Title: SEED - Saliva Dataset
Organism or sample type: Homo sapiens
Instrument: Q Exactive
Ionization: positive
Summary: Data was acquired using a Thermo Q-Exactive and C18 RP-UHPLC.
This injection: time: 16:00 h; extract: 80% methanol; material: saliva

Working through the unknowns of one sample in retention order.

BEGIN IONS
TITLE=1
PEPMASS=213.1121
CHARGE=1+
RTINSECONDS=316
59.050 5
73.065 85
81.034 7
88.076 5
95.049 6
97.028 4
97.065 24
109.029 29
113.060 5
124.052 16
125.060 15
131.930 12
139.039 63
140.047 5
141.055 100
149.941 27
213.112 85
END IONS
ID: Ion C11H17O4+, likely [M+H]+ of C11H16O4; structure open. Confidence 0.85.
Peak formulas, by exact mass: 59.050 C3H7O+; 73.065 C4H9O+; 81.034 C5H5O+; 95.049 C6H7O+; 97.028 C5H5O2+; 97.065 C6H9O+; 109.029 C6H5O2+; 113.060 C6H9O2+; 124.052 C7H8O2+•; 125.060 C7H9O2+ (C4H8O2 lost); 139.039 C7H7O3+ (C4H10O lost); 141.055 C7H9O3+ (C4H8O lost); 213.112 C11H17O4+ precursor

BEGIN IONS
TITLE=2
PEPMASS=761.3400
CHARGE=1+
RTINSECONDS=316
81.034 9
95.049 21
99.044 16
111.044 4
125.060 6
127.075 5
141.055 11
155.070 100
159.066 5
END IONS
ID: By mass alone: 155.070 C8H11O3+, 141.055 C7H9O3+, 127.075 C7H11O2+, 125.060 C7H9O2+, 99.044 C5H7O2+, 95.049 C6H7O+, 81.034 C5H5O+.

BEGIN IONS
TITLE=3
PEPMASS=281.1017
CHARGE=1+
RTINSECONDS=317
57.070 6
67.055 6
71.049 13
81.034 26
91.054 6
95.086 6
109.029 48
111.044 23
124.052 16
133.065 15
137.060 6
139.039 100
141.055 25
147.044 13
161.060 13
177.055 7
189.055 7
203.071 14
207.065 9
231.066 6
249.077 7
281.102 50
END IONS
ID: Ion formula probably C14H17O6+. Confidence 0.56.
Peak formulas, by exact mass: 57.070 C4H9+; 67.055 C5H7+; 71.049 C4H7O+; 81.034 C5H5O+; 91.054 C7H7+; 95.086 C7H11+; 109.029 C6H5O2+; 111.044 C6H7O2+; 124.052 C7H8O2+•; 133.065 C9H9O+; 137.060 C8H9O2+; 139.039 C7H7O3+; 141.055 C7H9O3+; 147.044 C9H7O2+; 161.060 C10H9O2+; 177.055 C10H9O3+; 189.055 C11H9O3+ (C3H8O3 lost); 203.071 C12H11O3+ (C2H6O3 lost); 207.065 C11H11O4+ (C3H6O2 lost); 231.066 C13H11O4+ (CH6O2 lost); 249.077 C13H13O5+ (CH4O lost); 281.102 C14H17O6+ precursor

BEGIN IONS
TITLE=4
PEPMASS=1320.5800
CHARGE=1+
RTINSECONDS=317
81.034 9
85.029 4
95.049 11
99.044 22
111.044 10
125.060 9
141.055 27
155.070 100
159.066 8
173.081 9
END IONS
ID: By mass alone: 155.070 C8H11O3+, 141.055 C7H9O3+, 125.060 C7H9O2+, 111.044 C6H7O2+, 99.044 C5H7O2+, 95.049 C6H7O+, 81.034 C5H5O+.

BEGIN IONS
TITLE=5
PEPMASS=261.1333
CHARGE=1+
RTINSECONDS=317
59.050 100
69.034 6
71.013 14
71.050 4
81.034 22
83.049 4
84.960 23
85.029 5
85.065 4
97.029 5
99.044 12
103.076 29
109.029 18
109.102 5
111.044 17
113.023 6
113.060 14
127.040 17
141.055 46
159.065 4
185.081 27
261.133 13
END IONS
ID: Ion formula probably C12H21O6+. Confidence 0.72.
Peak formulas, by exact mass: 59.050 C3H7O+; 69.034 C4H5O+; 71.013 C3H3O2+; 71.050 C4H7O+; 81.034 C5H5O+; 83.049 C5H7O+; 85.029 C4H5O2+; 85.065 C5H9O+; 97.029 C5H5O2+; 99.044 C5H7O2+; 103.076 C5H11O2+; 109.029 C6H5O2+; 109.102 C8H13+; 111.044 C6H7O2+; 113.023 C5H5O3+; 113.060 C6H9O2+; 127.040 C6H7O3+; 141.055 C7H9O3+; 159.065 C7H11O4+; 185.081 C9H13O4+ (C3H8O2 lost); 261.133 C12H21O6+ precursor

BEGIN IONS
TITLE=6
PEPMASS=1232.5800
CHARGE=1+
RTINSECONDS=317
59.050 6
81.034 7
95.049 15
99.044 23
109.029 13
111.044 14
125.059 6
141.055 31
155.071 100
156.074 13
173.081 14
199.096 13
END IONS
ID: By mass alone: 155.071 C8H11O3+, 141.055 C7H9O3+, 111.044 C6H7O2+, 109.029 C6H5O2+, 99.044 C5H7O2+, 95.049 C6H7O+, 81.034 C5H5O+, 59.050 C3H7O+.

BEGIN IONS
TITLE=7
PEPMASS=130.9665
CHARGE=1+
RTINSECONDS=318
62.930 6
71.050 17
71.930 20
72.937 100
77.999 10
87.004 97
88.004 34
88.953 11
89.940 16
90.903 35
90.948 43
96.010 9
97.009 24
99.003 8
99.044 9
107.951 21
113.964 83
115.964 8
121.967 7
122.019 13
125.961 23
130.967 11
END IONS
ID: Reads as iron adduct ion (FeC2H5NO2+). Confidence 0.97.

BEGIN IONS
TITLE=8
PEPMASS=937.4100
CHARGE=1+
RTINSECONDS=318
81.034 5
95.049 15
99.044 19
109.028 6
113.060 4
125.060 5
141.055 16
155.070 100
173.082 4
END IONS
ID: By mass alone: 155.070 C8H11O3+, 141.055 C7H9O3+, 125.060 C7H9O2+, 109.028 C6H5O2+, 99.044 C5H7O2+, 95.049 C6H7O+, 81.034 C5H5O+.

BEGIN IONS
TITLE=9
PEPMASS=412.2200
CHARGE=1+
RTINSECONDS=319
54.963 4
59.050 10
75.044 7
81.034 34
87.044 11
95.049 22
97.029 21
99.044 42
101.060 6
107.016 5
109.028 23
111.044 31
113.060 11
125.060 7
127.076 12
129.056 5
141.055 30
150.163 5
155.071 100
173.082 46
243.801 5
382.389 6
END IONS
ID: Ion C17H34NO10+, likely [M+NH4]+ of C17H30O10; structure open. Confidence 0.85.
Peak formulas, by exact mass: 59.050 C3H7O+; 75.044 C3H7O2+; 81.034 C5H5O+; 87.044 C4H7O2+; 95.049 C6H7O+; 97.029 C5H5O2+; 99.044 C5H7O2+; 101.060 C5H9O2+; 109.028 C6H5O2+; 111.044 C6H7O2+; 113.060 C6H9O2+; 125.060 C7H9O2+; 127.076 C7H11O2+; 129.056 C6H9O3+; 141.055 C7H9O3+; 155.071 C8H11O3+; 173.082 C8H13O4+

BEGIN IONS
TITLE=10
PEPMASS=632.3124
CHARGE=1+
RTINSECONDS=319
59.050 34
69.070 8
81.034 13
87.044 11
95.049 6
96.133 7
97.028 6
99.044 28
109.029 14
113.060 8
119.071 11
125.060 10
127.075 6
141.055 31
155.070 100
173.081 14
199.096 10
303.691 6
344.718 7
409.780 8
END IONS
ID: Ion formula probably C26H50NO16+. Confidence 0.71.
Peak formulas, by exact mass: 59.050 C3H7O+; 69.070 C5H9+; 81.034 C5H5O+; 87.044 C4H7O2+; 95.049 C6H7O+; 97.028 C5H5O2+; 99.044 C5H7O2+; 109.029 C6H5O2+; 113.060 C6H9O2+; 119.071 C5H11O3+; 125.060 C7H9O2+; 127.075 C7H11O2+; 141.055 C7H9O3+; 155.070 C8H11O3+; 173.081 C8H13O4+; 199.096 C10H15O4+

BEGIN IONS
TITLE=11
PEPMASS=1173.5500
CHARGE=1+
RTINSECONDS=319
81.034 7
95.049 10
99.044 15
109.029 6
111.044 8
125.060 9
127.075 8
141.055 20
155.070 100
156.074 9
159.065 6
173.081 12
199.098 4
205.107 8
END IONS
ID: By mass alone: 155.070 C8H11O3+, 141.055 C7H9O3+, 125.060 C7H9O2+, 111.044 C6H7O2+, 109.029 C6H5O2+, 99.044 C5H7O2+, 95.049 C6H7O+, 81.034 C5H5O+.

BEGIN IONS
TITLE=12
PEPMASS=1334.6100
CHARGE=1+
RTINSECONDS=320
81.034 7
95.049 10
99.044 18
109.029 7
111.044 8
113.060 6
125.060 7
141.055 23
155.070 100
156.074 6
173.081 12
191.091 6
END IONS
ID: By mass alone: 155.070 C8H11O3+, 141.055 C7H9O3+, 125.060 C7H9O2+, 113.060 C6H9O2+, 111.044 C6H7O2+, 109.029 C6H5O2+, 99.044 C5H7O2+, 95.049 C6H7O+, 81.034 C5H5O+.

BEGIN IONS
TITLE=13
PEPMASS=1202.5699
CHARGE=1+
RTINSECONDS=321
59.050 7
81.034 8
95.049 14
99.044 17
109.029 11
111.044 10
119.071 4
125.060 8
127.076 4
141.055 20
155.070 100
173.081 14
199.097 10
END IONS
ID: By mass alone: 155.070 C8H11O3+, 141.055 C7H9O3+, 125.060 C7H9O2+, 111.044 C6H7O2+, 109.029 C6H5O2+, 99.044 C5H7O2+, 95.049 C6H7O+, 81.034 C5H5O+, 59.050 C3H7O+.

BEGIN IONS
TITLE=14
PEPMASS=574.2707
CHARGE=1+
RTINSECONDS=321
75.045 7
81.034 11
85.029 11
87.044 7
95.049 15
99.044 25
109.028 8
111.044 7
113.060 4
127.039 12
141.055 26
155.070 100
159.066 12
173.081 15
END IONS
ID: Ion C23H44NO15+, likely [M+NH4]+ of C23H40O15; structure open. Confidence 0.81.
Peak formulas, by exact mass: 75.045 C3H7O2+; 81.034 C5H5O+; 85.029 C4H5O2+; 87.044 C4H7O2+; 95.049 C6H7O+; 99.044 C5H7O2+; 109.028 C6H5O2+; 111.044 C6H7O2+; 113.060 C6H9O2+; 127.039 C6H7O3+; 141.055 C7H9O3+; 155.070 C8H11O3+; 159.066 C7H11O4+; 173.081 C8H13O4+

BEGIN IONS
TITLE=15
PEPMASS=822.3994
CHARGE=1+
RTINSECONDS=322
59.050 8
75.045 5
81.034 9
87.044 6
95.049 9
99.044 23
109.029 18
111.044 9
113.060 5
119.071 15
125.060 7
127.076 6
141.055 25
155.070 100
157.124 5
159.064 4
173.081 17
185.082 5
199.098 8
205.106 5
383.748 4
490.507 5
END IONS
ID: By mass alone: 155.070 C8H11O3+, 141.055 C7H9O3+, 127.076 C7H11O2+, 125.060 C7H9O2+, 119.071 C5H11O3+, 111.044 C6H7O2+, 109.029 C6H5O2+, 99.044 C5H7O2+, 95.049 C6H7O+, 87.044 C4H7O2+, 81.034 C5H5O+, 59.050 C3H7O+.

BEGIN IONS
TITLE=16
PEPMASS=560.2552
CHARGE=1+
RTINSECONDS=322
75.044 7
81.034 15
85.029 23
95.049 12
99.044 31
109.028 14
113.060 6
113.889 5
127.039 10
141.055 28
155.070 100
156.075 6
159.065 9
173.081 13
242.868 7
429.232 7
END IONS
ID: Ion C22H42NO15+, likely [M+NH4]+ of C22H38O15; structure open. Confidence 0.86.
Peak formulas, by exact mass: 75.044 C3H7O2+; 81.034 C5H5O+; 85.029 C4H5O2+; 95.049 C6H7O+; 99.044 C5H7O2+; 109.028 C6H5O2+; 113.060 C6H9O2+; 127.039 C6H7O3+; 141.055 C7H9O3+; 155.070 C8H11O3+; 159.065 C7H11O4+; 173.081 C8H13O4+; 429.232 C18H37O11+

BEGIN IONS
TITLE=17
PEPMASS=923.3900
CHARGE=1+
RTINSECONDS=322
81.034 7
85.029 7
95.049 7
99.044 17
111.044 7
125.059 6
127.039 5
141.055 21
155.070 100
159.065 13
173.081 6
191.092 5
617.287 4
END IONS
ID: By mass alone: 155.070 C8H11O3+, 141.055 C7H9O3+, 127.039 C6H7O3+, 111.044 C6H7O2+, 99.044 C5H7O2+, 95.049 C6H7O+, 85.029 C4H5O2+, 81.034 C5H5O+.

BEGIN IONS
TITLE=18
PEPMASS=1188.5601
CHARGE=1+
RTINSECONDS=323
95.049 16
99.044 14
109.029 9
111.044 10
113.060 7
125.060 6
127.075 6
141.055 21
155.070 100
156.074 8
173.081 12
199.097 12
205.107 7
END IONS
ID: By mass alone: 155.070 C8H11O3+, 141.055 C7H9O3+, 127.075 C7H11O2+, 125.060 C7H9O2+, 113.060 C6H9O2+, 111.044 C6H7O2+, 109.029 C6H5O2+, 99.044 C5H7O2+, 95.049 C6H7O+.

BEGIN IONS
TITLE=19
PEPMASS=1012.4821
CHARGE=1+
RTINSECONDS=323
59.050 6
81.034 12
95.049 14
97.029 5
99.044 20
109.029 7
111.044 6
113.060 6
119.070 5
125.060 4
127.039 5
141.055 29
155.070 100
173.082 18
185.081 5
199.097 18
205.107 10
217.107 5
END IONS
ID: By mass alone: 155.070 C8H11O3+, 141.055 C7H9O3+, 119.070 C5H11O3+, 113.060 C6H9O2+, 111.044 C6H7O2+, 109.029 C6H5O2+, 99.044 C5H7O2+, 95.049 C6H7O+, 81.034 C5H5O+, 59.050 C3H7O+.

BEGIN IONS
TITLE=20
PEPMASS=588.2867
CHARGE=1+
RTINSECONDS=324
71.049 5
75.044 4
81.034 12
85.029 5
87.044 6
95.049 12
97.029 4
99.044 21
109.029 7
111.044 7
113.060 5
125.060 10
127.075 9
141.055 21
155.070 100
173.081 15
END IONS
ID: Ion formula probably C24H46NO15+. Confidence 0.67.
Peak formulas, by exact mass: 71.049 C4H7O+; 75.044 C3H7O2+; 81.034 C5H5O+; 85.029 C4H5O2+; 87.044 C4H7O2+; 95.049 C6H7O+; 97.029 C5H5O2+; 99.044 C5H7O2+; 109.029 C6H5O2+; 111.044 C6H7O2+; 113.060 C6H9O2+; 125.060 C7H9O2+; 127.075 C7H11O2+; 141.055 C7H9O3+; 155.070 C8H11O3+; 173.081 C8H13O4+

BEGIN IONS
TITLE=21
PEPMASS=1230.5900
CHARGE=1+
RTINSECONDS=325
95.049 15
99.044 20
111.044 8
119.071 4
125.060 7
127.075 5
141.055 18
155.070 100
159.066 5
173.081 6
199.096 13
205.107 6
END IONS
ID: Ion formula probably C59H92NO26+. Confidence 0.69.
Peak formulas, by exact mass: 95.049 C6H7O+; 99.044 C5H7O2+; 111.044 C6H7O2+; 119.071 C5H11O3+; 125.060 C7H9O2+; 127.075 C7H11O2+; 141.055 C7H9O3+; 155.070 C8H11O3+; 159.066 C7H11O4+; 173.081 C8H13O4+; 199.096 C10H15O4+; 205.107 C9H17O5+

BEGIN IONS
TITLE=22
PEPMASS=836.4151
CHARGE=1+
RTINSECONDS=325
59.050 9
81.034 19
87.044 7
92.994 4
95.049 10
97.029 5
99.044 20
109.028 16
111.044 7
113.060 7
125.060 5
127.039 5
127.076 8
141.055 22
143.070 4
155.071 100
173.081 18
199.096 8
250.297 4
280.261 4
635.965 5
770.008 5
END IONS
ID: Ion formula probably C37H58N9O13+. The call may need more than this one scan. Confidence 0.52.
Peak formulas, by exact mass: 59.050 C3H7O+; 81.034 C5H5O+; 87.044 C4H7O2+; 95.049 C6H7O+; 97.029 C5H5O2+; 99.044 C5H7O2+; 109.028 C6H5O2+; 111.044 C6H7O2+; 113.060 C6H9O2+; 125.060 C7H9O2+; 127.039 C6H7O3+; 127.076 C7H11O2+; 141.055 C7H9O3+; 143.070 C7H11O3+; 155.071 C8H11O3+; 173.081 C8H13O4+; 199.096 C10H15O4+
